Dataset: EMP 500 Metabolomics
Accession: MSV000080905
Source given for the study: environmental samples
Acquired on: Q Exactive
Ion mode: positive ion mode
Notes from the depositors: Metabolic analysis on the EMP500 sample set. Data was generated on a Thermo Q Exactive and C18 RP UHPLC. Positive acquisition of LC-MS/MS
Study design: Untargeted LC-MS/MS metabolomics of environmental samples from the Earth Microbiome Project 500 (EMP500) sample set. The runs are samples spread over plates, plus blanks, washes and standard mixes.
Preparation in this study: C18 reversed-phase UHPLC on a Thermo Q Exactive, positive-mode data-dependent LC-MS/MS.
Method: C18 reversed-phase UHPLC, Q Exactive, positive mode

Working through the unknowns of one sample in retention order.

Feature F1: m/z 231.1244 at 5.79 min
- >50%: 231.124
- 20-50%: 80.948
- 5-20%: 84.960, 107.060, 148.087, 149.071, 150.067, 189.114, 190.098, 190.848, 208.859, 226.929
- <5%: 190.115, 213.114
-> The ion is C12H15N4O+. A better scan would help confirm this.
Annotated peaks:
- 107.060 C6H7N2+
- 148.087 C8H10N3+
- 149.071 C8H9N2O+
- 150.067 C7H8N3O+
- 189.114 C10H13N4+
- 190.098 C10H12N3O+
- 213.114 C12H13N4+
- 231.124 precursor

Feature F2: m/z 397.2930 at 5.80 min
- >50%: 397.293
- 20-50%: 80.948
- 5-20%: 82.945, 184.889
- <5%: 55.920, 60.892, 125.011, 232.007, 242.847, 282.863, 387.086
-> Best ion formula, uncertain: C23H41O5+. A better scan would help confirm this.

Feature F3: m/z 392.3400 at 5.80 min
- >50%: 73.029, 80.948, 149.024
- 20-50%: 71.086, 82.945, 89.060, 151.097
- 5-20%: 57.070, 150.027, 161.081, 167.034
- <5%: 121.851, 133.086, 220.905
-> Likely formula C21H42O5 ([M+NH4]+, ion C21H46NO5+).

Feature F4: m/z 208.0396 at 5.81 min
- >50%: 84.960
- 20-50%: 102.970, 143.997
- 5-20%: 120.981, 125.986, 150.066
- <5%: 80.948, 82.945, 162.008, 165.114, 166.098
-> Reads as calcium adduct ion (CaC7H10N3O2+).

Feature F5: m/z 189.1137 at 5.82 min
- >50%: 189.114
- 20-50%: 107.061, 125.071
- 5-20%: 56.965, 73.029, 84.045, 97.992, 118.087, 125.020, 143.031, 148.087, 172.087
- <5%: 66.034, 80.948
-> The ion is C10H13N4+.

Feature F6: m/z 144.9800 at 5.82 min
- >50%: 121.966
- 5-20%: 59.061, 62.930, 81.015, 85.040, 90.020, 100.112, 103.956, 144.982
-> Reads as inorganic or metal-containing ion. A better scan would help confirm this.

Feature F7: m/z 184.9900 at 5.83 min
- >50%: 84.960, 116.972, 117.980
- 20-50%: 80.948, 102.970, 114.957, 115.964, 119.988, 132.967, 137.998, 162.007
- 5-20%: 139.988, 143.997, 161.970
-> Reads as inorganic or metal-containing ion.

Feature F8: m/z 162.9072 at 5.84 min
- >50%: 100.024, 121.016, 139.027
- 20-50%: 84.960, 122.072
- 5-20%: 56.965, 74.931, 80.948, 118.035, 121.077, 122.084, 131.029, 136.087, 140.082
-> No confident formula. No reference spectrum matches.

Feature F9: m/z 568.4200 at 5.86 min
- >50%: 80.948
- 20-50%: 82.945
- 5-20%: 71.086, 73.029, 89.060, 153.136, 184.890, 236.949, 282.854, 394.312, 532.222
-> No confident formula. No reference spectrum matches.

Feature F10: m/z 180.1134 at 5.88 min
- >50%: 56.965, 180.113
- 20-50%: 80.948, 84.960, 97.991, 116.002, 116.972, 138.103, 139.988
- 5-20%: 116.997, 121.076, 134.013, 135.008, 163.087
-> Best ion formula, uncertain: C9H14N3O+. A better scan would help confirm this. Some main peaks are unassigned, so the spectrum may be mixed.

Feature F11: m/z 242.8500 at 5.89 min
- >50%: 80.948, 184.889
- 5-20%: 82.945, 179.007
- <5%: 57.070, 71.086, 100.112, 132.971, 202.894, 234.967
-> Reads as inorganic or metal-containing ion.

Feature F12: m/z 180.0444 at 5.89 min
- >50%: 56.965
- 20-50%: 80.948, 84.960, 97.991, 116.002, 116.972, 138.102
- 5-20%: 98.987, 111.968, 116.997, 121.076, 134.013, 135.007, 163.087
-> Reads as calcium adduct ion (CaC6H10N3O+).

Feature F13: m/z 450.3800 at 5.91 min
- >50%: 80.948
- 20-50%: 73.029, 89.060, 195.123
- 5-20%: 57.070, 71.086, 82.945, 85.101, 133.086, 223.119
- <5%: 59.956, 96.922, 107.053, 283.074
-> The ion is C24H52NO6+. A better scan would help confirm this.

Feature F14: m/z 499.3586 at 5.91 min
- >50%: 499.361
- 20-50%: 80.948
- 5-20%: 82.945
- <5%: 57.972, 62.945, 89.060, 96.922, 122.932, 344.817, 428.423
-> Best ion formula, uncertain: C26H52NaO7+. This ion alone may not settle the call.

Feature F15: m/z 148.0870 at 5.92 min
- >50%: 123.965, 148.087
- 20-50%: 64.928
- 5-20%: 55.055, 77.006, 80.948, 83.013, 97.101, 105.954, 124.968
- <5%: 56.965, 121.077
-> Best ion formula, uncertain: C8H10N3+. Some main peaks are unassigned, so the spectrum may be mixed.
